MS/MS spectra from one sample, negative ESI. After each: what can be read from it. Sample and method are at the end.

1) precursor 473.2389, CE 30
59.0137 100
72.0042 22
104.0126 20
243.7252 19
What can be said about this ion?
Tentative composition C23H37O10-. This scan alone may not settle the call. The spectrum may be mixed. Observed at 14.9 min.

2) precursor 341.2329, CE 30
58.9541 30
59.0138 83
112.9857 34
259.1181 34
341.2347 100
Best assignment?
Tentative composition C19H33O5-. The spectrum may be mixed. Observed at 14.9 min.

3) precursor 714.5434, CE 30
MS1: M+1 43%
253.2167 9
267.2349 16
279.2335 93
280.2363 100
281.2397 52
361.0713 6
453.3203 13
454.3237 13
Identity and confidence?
Tentative composition C40H77NO7P-. Observed at 14.9 min.

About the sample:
Mass spectrometer: Thermo Orbitrap ID-X Tribrid
Study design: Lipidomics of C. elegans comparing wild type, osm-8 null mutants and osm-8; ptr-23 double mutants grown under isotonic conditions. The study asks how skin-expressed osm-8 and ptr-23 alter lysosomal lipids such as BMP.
Run type: pooled QC
Method: negative mode lipidomics, C18
Sample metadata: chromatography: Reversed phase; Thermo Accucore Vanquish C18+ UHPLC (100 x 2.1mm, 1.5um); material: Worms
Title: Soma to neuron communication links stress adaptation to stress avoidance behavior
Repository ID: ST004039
